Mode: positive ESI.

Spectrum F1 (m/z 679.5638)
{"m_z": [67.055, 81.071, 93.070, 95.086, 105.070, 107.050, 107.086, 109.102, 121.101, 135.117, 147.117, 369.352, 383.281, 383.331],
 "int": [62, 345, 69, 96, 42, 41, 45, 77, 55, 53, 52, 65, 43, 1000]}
Ranked ion formulas (unconfirmed): C45H75O4+ (93% of fragment height). Top candidate: [M+H]+ of C45H74O4. If C45H75O4+: main product ions: 383.331 C27H43O+, 369.352 C27H45+, 147.117 C11H15+, 135.117 C10H15+, 121.101 C9H13+, 109.102 C8H13+, 107.086 C8H11+, 107.050 C7H7O+, 105.070 C8H9+, 95.086 C7H11+, 93.070 C7H9+, 81.071 C6H9+, 67.055 C5H7+. RT 4.9 min.

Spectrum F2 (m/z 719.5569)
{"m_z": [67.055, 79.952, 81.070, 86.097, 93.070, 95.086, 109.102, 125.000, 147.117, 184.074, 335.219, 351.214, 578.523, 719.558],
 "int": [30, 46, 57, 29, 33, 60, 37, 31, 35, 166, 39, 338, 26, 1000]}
Ranked ion formulas (unconfirmed): C45H76NaO5+ (83% of fragment height). Low-mass fragments fit 147.117 C11H15+, 109.102 C8H13+, 95.086 C7H11+, 93.070 C7H9+, 86.097 C5H12N+, 81.070 C6H9+, 67.055 C5H7+. RT 4.9 min.

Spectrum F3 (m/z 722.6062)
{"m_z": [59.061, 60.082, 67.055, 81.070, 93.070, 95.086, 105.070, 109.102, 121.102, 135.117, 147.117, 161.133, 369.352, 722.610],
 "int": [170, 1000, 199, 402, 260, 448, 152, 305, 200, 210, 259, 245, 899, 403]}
Ranked ion formulas (unconfirmed): C47H80NO4+ (96% of fragment height). If C47H80NO4+: peaks explained: 369.352 C27H45+, 161.133 C12H17+, 147.117 C11H15+, 135.117 C10H15+, 121.102 C9H13+, 109.102 C8H13+, 105.070 C8H9+, 95.086 C7H11+, 93.070 C7H9+, 81.070 C6H9+, 67.055 C5H7+. RT 5.2 min.

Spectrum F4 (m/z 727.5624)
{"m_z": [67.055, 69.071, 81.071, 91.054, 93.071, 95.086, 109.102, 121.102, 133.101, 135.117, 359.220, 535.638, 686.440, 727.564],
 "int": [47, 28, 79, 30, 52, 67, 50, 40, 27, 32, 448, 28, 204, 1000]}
Low-mass fragments fit 135.117 C10H15+, 133.101 C10H13+, 121.102 C9H13+, 109.102 C8H13+, 95.086 C7H11+, 93.071 C7H9+, 91.054 C7H7+, 81.071 C6H9+, 69.071 C5H9+, 67.055 C5H7+. RT 5.2 min.

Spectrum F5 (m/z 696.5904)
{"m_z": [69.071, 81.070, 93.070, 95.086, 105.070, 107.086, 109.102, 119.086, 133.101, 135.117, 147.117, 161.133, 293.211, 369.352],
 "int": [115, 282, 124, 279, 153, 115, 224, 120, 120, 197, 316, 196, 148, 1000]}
C45H78NO4+; most likely C45H74O4 as [M+NH4]+. No structure assigned. RT 5.3 min.
Peak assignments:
  m/z 69.071 C5H9+
  m/z 81.070 C6H9+
  m/z 93.070 C7H9+
  m/z 95.086 C7H11+
  m/z 105.070 C8H9+
  m/z 107.086 C8H11+
  m/z 109.102 C8H13+
  m/z 119.086 C9H11+
  m/z 133.101 C10H13+
  m/z 135.117 C10H15+
  m/z 147.117 C11H15+
  m/z 161.133 C12H17+
  m/z 293.211 C18H29O3+
  m/z 369.352 C27H45+

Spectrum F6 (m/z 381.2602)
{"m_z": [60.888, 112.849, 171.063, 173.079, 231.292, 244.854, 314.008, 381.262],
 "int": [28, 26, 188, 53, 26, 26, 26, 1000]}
Tentative composition C20H38NaO5+. A better scan would help confirm this. RT 5.3 min.
Peak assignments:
  m/z 171.063 C6H12NaO4+
  m/z 173.079 C6H14NaO4+
  m/z 381.262 C20H38NaO5+ precursor

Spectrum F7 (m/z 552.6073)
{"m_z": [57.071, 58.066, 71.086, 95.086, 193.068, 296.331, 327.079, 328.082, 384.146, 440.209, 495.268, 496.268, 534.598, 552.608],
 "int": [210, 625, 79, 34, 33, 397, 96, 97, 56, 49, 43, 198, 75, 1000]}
Tentative composition C37H78NO+. RT 5.3 min.
Peak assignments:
  m/z 57.071 C4H9+
  m/z 58.066 C3H8N+
  m/z 71.086 C5H11+
  m/z 95.086 C7H11+
  m/z 296.331 C20H42N+
  m/z 534.598 C37H76N+
  m/z 552.608 C37H78NO+ precursor
Ranked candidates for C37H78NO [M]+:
  hydroxy-methyl-dioctadecylazanium, CCCCCCCCCCCCCCCCCC[N+](C)(O)CCCCCCCCCCCCCCCCCC (0.46)
  other (0.54)

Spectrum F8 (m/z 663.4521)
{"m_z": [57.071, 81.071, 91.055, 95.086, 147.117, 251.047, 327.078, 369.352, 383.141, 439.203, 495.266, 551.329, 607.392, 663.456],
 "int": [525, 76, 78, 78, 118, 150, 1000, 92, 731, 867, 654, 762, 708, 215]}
Losses from the precursor: C4H8 to 607.392. Low-mass fragments fit 147.117 C11H15+, 95.086 C7H11+, 91.055 C7H7+, 81.071 C6H9+, 57.071 C4H9+. RT 5.3 min.

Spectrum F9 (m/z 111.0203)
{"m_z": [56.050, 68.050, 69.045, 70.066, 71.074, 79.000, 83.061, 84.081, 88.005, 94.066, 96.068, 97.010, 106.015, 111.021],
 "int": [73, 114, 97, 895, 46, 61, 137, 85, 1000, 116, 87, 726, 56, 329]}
No annotation. RT 5.3 min.

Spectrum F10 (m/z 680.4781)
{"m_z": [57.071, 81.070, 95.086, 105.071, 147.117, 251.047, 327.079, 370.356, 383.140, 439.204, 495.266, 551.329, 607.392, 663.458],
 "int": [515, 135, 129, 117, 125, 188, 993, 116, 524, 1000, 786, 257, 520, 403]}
[M+NH4]+ of C42H63O4P; best candidate, uncertain: Tris(2,4-di-tert-butylphenyl)phosphate, CC(C)(C)c1ccc(OP(=O)(Oc2ccc(C(C)(C)C)cc2C(C)(C)C)Oc2ccc(C(C)(C)C)cc2C(C)(C)C)c(C(C)(C)C)c1. RT 5.4 min.
Peak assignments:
  m/z 57.071 C4H9+
  m/z 81.070 C6H9+
  m/z 95.086 C7H11+
  m/z 105.071 C8H9+
  m/z 147.117 C11H15+
  m/z 251.047 C12H12O4P+
  m/z 327.079 C18H16O4P+
  m/z 439.204 C26H32O4P+
  m/z 495.266 C30H40O4P+
  m/z 551.329 C34H48O4P+
  m/z 607.392 C38H56O4P+
  m/z 663.458 C42H64O4P+
Ranked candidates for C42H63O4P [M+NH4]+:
  Tris(2,4-di-tert-butylphenyl)phosphate, CC(C)(C)c1ccc(OP(=O)(Oc2ccc(C(C)(C)C)cc2C(C)(C)C)Oc2ccc(C(C)(C)C)cc2C(C)(C)C)c(C(C)(C)C)c1 (0.69)
  other (0.31)

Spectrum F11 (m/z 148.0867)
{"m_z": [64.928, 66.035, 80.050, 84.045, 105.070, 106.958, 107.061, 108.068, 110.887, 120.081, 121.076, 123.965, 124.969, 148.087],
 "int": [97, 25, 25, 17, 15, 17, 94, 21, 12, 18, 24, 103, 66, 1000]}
Ion formula C8H10N3+; adduct and structure open. RT 5.5 min.

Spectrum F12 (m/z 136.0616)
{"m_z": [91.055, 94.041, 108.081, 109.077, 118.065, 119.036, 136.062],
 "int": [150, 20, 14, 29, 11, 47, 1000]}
Ion formula C5H6N5+; adduct and structure open. RT 5.7 min.

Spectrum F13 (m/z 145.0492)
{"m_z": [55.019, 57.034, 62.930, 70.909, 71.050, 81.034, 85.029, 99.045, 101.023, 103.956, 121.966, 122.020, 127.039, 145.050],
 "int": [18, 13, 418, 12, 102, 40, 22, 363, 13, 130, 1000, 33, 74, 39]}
Ion formula C6H9O4+; adduct and structure open. Much of the strong signal is not assigned to this ion. RT 5.8 min.

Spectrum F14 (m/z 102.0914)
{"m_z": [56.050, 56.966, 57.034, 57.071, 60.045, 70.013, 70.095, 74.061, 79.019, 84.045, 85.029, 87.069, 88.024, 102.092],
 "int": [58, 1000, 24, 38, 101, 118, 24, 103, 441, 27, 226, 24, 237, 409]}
Tentative composition C5H12NO+. May be an in-source fragment. Much of the strong signal is not assigned to this ion. RT 5.9 min.

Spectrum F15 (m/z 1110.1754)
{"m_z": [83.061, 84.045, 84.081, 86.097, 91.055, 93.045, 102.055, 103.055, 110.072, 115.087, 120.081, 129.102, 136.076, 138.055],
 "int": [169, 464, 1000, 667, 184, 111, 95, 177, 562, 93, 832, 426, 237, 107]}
Low-mass fragments fit 136.076 C8H10NO+, 120.081 C8H10N+, 115.087 C5H11N2O+, 110.072 C5H8N3+, 103.055 C8H7+, 102.055 C4H8NO2+, 93.045 C5H5N2+, 91.055 C7H7+, 86.097 C5H12N+, 84.081 C5H10N+, 84.045 C4H6NO+, 83.061 C4H7N2+. Commonly read as 136.076 (tyrosine immonium), 120.081 (phenylalanine immonium), 110.072 (histidine immonium), though other structures fit. RT 5.9 min.

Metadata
Organism: Mus musculus
Instrument: Q Exactive Plus
Run details: treatment: influenza A virus infection; extract: methanol-water then dichloromethane-methanol; latitude and longitude as deposited: 35.19 N, 97.44 W; method: C8 reverse phase, positive polarity, ddMS2, Q Exactive Plus; health: influenza; material: plasma
Data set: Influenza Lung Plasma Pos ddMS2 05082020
